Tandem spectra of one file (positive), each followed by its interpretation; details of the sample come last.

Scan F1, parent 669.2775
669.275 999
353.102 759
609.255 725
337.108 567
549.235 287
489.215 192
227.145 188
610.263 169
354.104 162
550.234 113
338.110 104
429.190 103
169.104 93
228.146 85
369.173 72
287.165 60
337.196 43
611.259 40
Best ion formula, uncertain: C30H46NaO15+. Elutes at 5.3 min.
Peak formulas, by exact mass: 669.275: C30H46NaO15+ (precursor); 429.190: C22H30NaO7+; 369.173: C15H29O10+; 227.145: C16H19O+

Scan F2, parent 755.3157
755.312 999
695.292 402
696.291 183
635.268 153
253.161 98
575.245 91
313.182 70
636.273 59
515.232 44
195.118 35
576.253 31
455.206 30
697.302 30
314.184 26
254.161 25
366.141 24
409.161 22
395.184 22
Best ion formula, uncertain: C34H52NaO17+. Elutes at 5.5 min.
Peak formulas, by exact mass: 755.312: C34H52NaO17+ (precursor); 575.245: C28H40NaO11+; 313.182: C20H25O3+; 253.161: C18H21O+; 195.118: C15H15+

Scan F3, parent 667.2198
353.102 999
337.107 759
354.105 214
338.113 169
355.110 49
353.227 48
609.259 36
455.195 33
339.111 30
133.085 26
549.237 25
Tentative formulas, best first: C31H39O16+ 0.33; C29H40NaO16+ 0.16. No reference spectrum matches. Elutes at 5.2 min.

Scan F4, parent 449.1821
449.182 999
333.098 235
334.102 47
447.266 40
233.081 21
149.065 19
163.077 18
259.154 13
Best ion formula, uncertain: C21H30NaO9+. A better scan would help confirm this. Elutes at 5.0 min.
Peak formulas, by exact mass: 449.182: C21H30NaO9+ (precursor); 333.098: C15H18NaO7+; 163.077: C10H11O2+

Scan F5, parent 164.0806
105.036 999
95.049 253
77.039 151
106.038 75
Ion formula C10H11O2+; adduct and structure open. The selected precursor is its M+1 isotope peak. Elutes at 4.5 min.

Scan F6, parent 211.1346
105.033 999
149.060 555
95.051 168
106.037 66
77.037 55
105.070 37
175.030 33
Best ion formula, uncertain: C12H19O3+. A better scan would help confirm this. Elutes at 4.9 min.
Peak formulas, by exact mass: 149.060: C9H9O2+; 105.033: C7H5O+; 95.051: C6H7O+

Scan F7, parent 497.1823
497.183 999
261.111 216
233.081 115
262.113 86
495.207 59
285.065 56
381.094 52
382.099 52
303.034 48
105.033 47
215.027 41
Ion C25H30NaO9+, likely [M+Na]+ of C25H30O9; structure open. A better scan would help confirm this. Elutes at 5.5 min.
Peak formulas, by exact mass: 497.183: C25H30NaO9+ (precursor); 381.094: C19H18NaO7+

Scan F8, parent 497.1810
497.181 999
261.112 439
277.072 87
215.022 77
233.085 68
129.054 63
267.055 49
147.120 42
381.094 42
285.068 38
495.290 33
Ion C25H30NaO9+, likely [M+Na]+ of C25H30O9; structure open. Class: Benzene and substituted derivatives. A better scan would help confirm this. Elutes at 5.6 min.
Peak formulas, by exact mass: 497.181: C25H30NaO9+ (precursor); 381.094: C19H18NaO7+

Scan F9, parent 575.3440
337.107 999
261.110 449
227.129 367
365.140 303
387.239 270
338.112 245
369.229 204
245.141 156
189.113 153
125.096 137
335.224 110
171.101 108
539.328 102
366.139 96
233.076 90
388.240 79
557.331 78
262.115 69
Best ion formula, uncertain: C29H51O11+. Elutes at 5.7 min.
Peak formulas, by exact mass: 557.331: C29H49O10+; 539.328: C29H47O9+; 387.239: C20H35O7+; 369.229: C20H33O6+; 335.224: C20H31O4+; 261.110: C15H17O4+; 245.141: C12H21O5+; 227.129: C12H19O4+; 189.113: C9H17O4+; 171.101: C9H15O3+; 125.096: C8H13O+

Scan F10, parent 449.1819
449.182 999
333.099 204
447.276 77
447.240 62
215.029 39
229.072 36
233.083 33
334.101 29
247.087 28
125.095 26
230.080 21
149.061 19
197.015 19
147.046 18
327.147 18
Best ion formula, uncertain: C21H30NaO9+. A better scan would help confirm this. Elutes at 5.1 min.
Peak formulas, by exact mass: 449.182: C21H30NaO9+ (precursor); 333.099: C15H18NaO7+; 327.147: C16H23O7+; 233.083: C13H13O4+; 229.072: C10H13O6+; 215.029: C10H8NaO4+; 149.061: C9H9O2+

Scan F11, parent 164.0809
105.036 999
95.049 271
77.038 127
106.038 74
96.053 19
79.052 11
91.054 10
Best ion formula, uncertain: C10H11O2+. The selected precursor is its M+1 isotope peak. Elutes at 4.4 min.

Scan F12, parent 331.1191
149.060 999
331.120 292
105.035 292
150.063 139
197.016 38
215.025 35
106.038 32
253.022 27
Ion C16H20NaO6+, likely [M+Na]+ of C16H20O6; structure open. Elutes at 4.8 min.
Possible structures for C16H20O6 [M+Na]+ (probability): 2-[2-(2-prop-2-enoyloxyethoxy)ethoxy]ethyl benzoate, C=CC(=O)OCCOCCOCCOC(=O)c1ccccc1: 0.09; CCOC(=O)CC1(C2(c3ccccc3)OCCO2)OCCO1: 0.08; not listed: 0.83
Peak formulas, by exact mass: 331.120: C16H20NaO6+ (precursor); 149.060: C9H9O2+; 105.035: C7H5O+

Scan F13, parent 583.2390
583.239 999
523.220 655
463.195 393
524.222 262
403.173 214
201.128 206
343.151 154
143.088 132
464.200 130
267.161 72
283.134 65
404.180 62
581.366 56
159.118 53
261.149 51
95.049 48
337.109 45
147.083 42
Ion C26H40NaO13+, likely [M+Na]+ of C26H40O13; structure open. Elutes at 5.0 min.
Peak formulas, by exact mass: 583.239: C26H40NaO13+ (precursor); 403.173: C20H28NaO7+; 343.151: C18H24NaO5+; 337.109: C11H22NaO10+; 267.161: C15H23O4+; 201.128: C14H17O+; 159.118: C12H15+; 95.049: C6H7O+

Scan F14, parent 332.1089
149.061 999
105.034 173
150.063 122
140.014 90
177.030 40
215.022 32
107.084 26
Tentative formulas, best first: C12H18N3O8+ 0.21. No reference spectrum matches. Elutes at 5.0 min.

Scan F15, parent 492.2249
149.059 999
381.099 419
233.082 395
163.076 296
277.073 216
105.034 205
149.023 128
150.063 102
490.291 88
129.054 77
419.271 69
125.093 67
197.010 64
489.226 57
Ion C25H34NO9+, likely [M+NH4]+ of C25H30O9; structure open. Class: Benzene and substituted derivatives. Another ion of the same compound would help confirm this. Elutes at 5.7 min.
Peak formulas, by exact mass: 277.073: C14H13O6+; 233.082: C13H13O4+; 163.076: C10H11O2+; 149.059: C9H9O2+; 149.023: C8H5O3+; 129.054: C6H9O3+; 105.034: C7H5O+

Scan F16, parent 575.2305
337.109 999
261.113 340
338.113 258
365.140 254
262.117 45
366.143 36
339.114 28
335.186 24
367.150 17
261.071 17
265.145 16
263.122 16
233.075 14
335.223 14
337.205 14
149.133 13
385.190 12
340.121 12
Ion C31H36NaO9+, likely [M+Na]+ of C31H36O9; structure open. A better scan would help confirm this. Elutes at 4.5 min.

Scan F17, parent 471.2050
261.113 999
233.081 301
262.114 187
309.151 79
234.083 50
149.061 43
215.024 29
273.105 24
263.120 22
Ion C24H32NaO8+, likely [M+Na]+ of C24H32O8; structure open. Elutes at 4.5 min.
Peak formulas, by exact mass: 309.151: C20H21O3+; 149.061: C9H9O2+

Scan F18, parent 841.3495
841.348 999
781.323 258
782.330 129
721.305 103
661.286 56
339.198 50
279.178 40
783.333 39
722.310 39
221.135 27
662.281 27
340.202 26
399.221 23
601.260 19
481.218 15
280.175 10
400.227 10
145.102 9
Losses from the precursor: C2H4O2 to 781.323, C6H12O6 to 661.286. Formula: undetermined. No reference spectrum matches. Elutes at 5.7 min.

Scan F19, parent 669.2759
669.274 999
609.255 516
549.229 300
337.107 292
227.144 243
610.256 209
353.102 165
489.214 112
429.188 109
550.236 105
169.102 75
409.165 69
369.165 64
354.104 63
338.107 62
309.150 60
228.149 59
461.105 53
Best ion formula, uncertain: C30H46NaO15+. Elutes at 5.3 min.
Peak formulas, by exact mass: 669.274: C30H46NaO15+ (precursor); 489.214: C24H34NaO9+; 429.188: C22H30NaO7+; 409.165: C15H30NaO11+; 369.165: C20H26NaO5+; 169.102: C13H13+

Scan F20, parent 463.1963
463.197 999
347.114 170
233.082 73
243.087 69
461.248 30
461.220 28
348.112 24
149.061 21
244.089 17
Best ion formula, uncertain: C22H32NaO9+. A better scan would help confirm this. Elutes at 5.4 min.
Peak formulas, by exact mass: 463.197: C22H32NaO9+ (precursor); 347.114: C16H20NaO7+; 233.082: C13H13O4+; 149.061: C9H9O2+

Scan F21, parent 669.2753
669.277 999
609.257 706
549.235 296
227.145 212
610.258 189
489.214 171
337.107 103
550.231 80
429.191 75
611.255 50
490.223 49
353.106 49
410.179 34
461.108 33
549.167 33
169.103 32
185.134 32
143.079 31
Best ion formula, uncertain: C30H46NaO15+. Elutes at 5.4 min.
Peak formulas, by exact mass: 669.277: C30H46NaO15+ (precursor); 489.214: C24H34NaO9+; 429.191: C22H30NaO7+; 227.145: C16H19O+; 185.134: C14H17+; 169.103: C13H13+

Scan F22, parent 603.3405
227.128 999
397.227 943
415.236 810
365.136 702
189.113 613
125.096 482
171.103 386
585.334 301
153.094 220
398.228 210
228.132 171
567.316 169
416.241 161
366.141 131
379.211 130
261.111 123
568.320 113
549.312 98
Best ion formula, uncertain: C30H51O12+. Elutes at 5.8 min.
Peak formulas, by exact mass: 585.334: C30H49O11+; 567.316: C30H47O10+; 549.312: C30H45O9+; 415.236: C21H35O8+; 397.227: C21H33O7+; 379.211: C21H31O6+; 261.111: C15H17O4+; 227.128: C12H19O4+; 189.113: C9H17O4+; 171.103: C9H15O3+; 125.096: C8H13O+

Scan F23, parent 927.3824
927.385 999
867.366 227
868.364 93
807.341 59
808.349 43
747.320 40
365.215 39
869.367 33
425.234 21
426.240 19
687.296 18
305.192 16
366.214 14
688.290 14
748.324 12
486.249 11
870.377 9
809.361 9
Losses from the precursor: C2H4O2 to 867.366, C6H12O6 to 747.320. Formula: undetermined. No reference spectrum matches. Elutes at 5.9 min.

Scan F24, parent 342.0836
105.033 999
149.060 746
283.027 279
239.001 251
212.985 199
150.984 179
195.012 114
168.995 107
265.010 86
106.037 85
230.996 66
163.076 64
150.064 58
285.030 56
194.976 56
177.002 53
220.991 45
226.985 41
Probably not a sample metabolite as such: calcium adduct ion, CaC17H19N2OCl+. Elutes at 6.0 min.

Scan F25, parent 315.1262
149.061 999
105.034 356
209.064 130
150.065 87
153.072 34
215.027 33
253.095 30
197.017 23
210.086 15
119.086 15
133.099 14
[M+H]+ of C18H18O5; probably Diethylene glycol dibenzoate, O=C(OCCOCCOC(=O)c1ccccc1)c1ccccc1 or a near isomer. Elutes at 4.9 min.
Possible structures for C18H18O5 [M+H]+ (probability): Diethylene glycol dibenzoate, O=C(OCCOCCOC(=O)c1ccccc1)c1ccccc1: 0.48; not listed: 0.52
Peak formulas, by exact mass: 149.061: C9H9O2+; 105.034: C7H5O+

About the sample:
Organism: Homo sapiens
Mass spectrometer: maXis
Preparation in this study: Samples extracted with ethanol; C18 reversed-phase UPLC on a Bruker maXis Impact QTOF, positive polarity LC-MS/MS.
Clinical group: healthy late preterm infant
Material: skin swab
Method: C18 RP-UPLC maXis Impact positive mode
MassIVE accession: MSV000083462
